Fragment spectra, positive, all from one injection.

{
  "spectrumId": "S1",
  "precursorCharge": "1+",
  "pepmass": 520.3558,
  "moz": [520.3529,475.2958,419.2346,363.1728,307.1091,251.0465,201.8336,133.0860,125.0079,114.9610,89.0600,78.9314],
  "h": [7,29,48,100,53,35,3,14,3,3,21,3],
  "ion": ["C30H51NO4P+ (precursor)","C28H44O4P+ loss of C2H7N","C24H36O4P+ loss of C6H15N","C20H28O4P+ loss of C10H23N","C16H20O4P+","C12H12O4P+","","","","","",""]
}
[M+NH4]+ of C30H47O4P; best candidate, uncertain: bis(2,4-ditert-butylphenyl) ethyl phosphate, CCOP(=O)(Oc1ccc(C(C)(C)C)cc1C(C)(C)C)Oc1ccc(C(C)(C)C)cc1C(C)(C)C. Retention time: 357 s.
Chance of each structure for C30H47O4P [M+NH4]+: bis(2,4-ditert-butylphenyl) ethyl phosphate, CCOP(=O)(Oc1ccc(C(C)(C)C)cc1C(C)(C)C)Oc1ccc(C(C)(C)C)cc1C(C)(C)C: 63% | none of these: 37%

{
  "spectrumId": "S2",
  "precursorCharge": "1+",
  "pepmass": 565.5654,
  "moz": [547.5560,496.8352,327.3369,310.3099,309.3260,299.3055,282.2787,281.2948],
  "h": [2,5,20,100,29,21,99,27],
  "ion": ["","","C20H43N2O+","C20H40NO+","C20H41N2+","C18H39N2O+","C18H36NO+","C18H37N2+"]
}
Likely N-[2-(hexadecanoylamino)ethyl]octadecanamide, CCCCCCCCCCCCCCCCCC(=O)NCCNC(=O)CCCCCCCCCCCCCCC or a close isomer (C36H72N2O2, [M+H]+). Retention time: 360 s.
Chance of each structure for C36H72N2O2 [M+H]+: N-[2-(hexadecanoylamino)ethyl]octadecanamide, CCCCCCCCCCCCCCCCCC(=O)NCCNC(=O)CCCCCCCCCCCCCCC: 73% | none of these: 27%

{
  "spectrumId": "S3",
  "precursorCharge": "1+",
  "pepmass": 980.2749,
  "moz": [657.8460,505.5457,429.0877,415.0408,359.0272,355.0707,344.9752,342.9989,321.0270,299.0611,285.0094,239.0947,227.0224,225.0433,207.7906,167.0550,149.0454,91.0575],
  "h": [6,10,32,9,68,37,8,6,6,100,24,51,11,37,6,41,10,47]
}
Likely siloxane background ion. Retention time: 365 s.

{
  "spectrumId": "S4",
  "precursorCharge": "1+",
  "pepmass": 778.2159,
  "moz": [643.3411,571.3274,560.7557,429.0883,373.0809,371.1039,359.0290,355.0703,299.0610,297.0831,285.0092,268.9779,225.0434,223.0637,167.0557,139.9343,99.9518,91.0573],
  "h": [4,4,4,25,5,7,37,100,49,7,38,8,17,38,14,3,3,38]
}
Likely siloxane background ion. Retention time: 356 s.

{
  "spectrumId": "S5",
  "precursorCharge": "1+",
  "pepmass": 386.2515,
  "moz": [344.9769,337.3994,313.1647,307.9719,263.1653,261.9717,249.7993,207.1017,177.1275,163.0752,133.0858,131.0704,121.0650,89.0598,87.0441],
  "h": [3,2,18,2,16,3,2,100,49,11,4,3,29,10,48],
  "ion": ["","","C16H25O6+ loss of C4H11N","","","","","C12H15O3+ loss of C8H21NO3","C12H17O+","C10H11O2+","C6H13O3+","","C8H9O+","C4H9O2+","C4H7O2+"]
}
[M+NH4]+ of C20H32O6; best candidate, uncertain: Cc1cc(CCC(=O)OCCOCCOCCO)cc(C(C)(C)C)c1O. A better scan would help confirm this. Retention time: 360 s.
Chance of each structure for C20H32O6 [M+NH4]+: Cc1cc(CCC(=O)OCCOCCOCCO)cc(C(C)(C)C)c1O: 58% | none of these: 42%

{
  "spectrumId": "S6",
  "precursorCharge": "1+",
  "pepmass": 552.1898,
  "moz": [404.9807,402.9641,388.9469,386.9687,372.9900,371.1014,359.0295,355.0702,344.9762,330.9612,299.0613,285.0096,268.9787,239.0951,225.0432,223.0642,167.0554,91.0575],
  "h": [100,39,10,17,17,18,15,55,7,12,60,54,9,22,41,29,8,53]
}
Likely siloxane background ion. Retention time: 373 s.

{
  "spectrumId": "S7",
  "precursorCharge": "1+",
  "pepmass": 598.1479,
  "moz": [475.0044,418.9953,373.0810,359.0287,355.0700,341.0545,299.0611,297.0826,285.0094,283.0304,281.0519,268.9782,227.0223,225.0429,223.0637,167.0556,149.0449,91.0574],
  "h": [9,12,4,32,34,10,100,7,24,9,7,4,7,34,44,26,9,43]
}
Likely siloxane background ion. Retention time: 370 s.

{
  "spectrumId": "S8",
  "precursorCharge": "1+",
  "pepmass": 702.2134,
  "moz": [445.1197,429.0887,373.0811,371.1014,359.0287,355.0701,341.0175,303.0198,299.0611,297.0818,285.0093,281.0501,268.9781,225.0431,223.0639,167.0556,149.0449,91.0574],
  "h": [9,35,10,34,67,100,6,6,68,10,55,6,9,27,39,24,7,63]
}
Likely siloxane background ion. Retention time: 365 s.

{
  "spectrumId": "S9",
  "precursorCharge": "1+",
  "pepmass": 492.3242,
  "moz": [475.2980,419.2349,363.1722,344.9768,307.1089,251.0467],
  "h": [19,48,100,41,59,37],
  "ion": ["C28H44O4P+ loss of NH3","C24H36O4P+ loss of C4H11N","C20H28O4P+ loss of C8H19N","","C16H20O4P+ loss of C12H27N","C12H12O4P+"]
}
[M+NH4]+ of C28H43O4P; best candidate, uncertain: bis(2,4-ditert-butylphenyl) hydrogen phosphate, CC(C)(C)c1ccc(OP(=O)(O)Oc2ccc(C(C)(C)C)cc2C(C)(C)C)c(C(C)(C)C)c1. Retention time: 359 s.
Chance of each structure for C28H43O4P [M+NH4]+: bis(2,4-ditert-butylphenyl) hydrogen phosphate, CC(C)(C)c1ccc(OP(=O)(O)Oc2ccc(C(C)(C)C)cc2C(C)(C)C)c(C(C)(C)C)c1: 62% | bis(2,6-ditert-butylphenyl) hydrogen phosphate, CC(C)(C)c1cccc(C(C)(C)C)c1OP(=O)(O)Oc1c(C(C)(C)C)cccc1C(C)(C)C: 4% | bis(3,5-ditert-butylphenyl) hydrogen phosphate, CC(C)(C)c1cc(OP(=O)(O)Oc2cc(C(C)(C)C)cc(C(C)(C)C)c2)cc(C(C)(C)C)c1: 3% | none of these: 31%

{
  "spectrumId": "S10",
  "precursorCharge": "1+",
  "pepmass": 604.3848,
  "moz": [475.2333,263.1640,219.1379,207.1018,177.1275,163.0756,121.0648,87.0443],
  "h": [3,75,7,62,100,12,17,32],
  "ion": ["","C16H23O3+ (piece *CCOC(=O)CCc1cc(C)c(O)c(C(C)(C)C)c1)","C14H19O2+ (piece *C(=O)CCc1cc(C)c(O)c(C(C)(C)C)c1)","C12H15O3+","C12H17O+ (piece *Cc1cc(C)c(O)c(C(C)(C)C)c1)","C10H11O2+","C8H9O+","C4H7O2+"]
}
[M+NH4]+ of C34H50O8, probably Cc1cc(CCC(=O)OCCOCCOCCOC(=O)CCc2cc(C)c(O)c(C(C)(C)C)c2)cc(C(C)(C)C)c1O. Likely class: Benzene and substituted derivatives. Retention time: 380 s.
Chance of each structure for C34H50O8 [M+NH4]+: Cc1cc(CCC(=O)OCCOCCOCCOC(=O)CCc2cc(C)c(O)c(C(C)(C)C)c2)cc(C(C)(C)C)c1O: 85% | none of these: 15%

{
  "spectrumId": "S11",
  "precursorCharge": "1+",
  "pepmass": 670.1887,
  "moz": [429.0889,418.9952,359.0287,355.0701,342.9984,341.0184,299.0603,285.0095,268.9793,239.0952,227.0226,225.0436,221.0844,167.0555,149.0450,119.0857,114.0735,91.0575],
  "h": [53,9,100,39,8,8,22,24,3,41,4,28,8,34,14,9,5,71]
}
Likely siloxane background ion. Retention time: 376 s.

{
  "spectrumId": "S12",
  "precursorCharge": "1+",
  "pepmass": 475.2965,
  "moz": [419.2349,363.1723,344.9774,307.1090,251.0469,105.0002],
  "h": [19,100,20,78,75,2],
  "ion": ["C24H36O4P+ loss of C4H8","C20H28O4P+ loss of C8H16","","C16H20O4P+ loss of C12H24","",""]
}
[M+H]+ of C28H43O4P; best candidate, uncertain: bis(2,4-ditert-butylphenyl) hydrogen phosphate, CC(C)(C)c1ccc(OP(=O)(O)Oc2ccc(C(C)(C)C)cc2C(C)(C)C)c(C(C)(C)C)c1. Retention time: 359 s.
Chance of each structure for C28H43O4P [M+H]+: bis(2,4-ditert-butylphenyl) hydrogen phosphate, CC(C)(C)c1ccc(OP(=O)(O)Oc2ccc(C(C)(C)C)cc2C(C)(C)C)c(C(C)(C)C)c1: 59% | none of these: 41%

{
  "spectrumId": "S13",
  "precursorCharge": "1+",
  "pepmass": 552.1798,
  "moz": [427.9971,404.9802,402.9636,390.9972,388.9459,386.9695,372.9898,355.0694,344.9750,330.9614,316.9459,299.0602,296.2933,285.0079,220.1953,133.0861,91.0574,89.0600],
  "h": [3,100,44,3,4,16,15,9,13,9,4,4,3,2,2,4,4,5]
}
Likely siloxane background ion. A better scan would help confirm this. Retention time: 375 s.

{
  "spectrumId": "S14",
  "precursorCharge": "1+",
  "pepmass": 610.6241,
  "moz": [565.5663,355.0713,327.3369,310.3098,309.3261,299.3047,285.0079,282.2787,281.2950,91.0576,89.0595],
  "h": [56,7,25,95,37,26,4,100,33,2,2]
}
Formula candidates: C38H80N3O2+ (79% of fragment height). If right, neutral C38H79N3O2, [M+H]+. If C38H80N3O2+: main product ions: 565.5663 C36H73N2O2+, 327.3369 C20H43N2O+, 310.3098 C20H40NO+, 309.3261 C20H41N2+, 299.3047 C18H39N2O+, 282.2787 C18H36NO+, 281.2950 C18H37N2+. Losses from the precursor: C2H7N to 565.5663. Retention time: 367 s.

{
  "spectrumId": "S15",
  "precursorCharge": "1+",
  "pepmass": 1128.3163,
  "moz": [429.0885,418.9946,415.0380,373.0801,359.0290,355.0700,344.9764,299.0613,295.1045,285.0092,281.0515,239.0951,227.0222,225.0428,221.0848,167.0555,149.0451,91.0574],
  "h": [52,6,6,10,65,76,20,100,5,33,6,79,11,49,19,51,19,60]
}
Likely siloxane background ion. Retention time: 365 s.

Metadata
Acquired on: Q-Exactive
Study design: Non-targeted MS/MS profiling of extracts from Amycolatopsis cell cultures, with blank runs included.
Method: Q-Exactive LC-MS/MS
Run type: blank
Study: Amycolatopsis Extracts
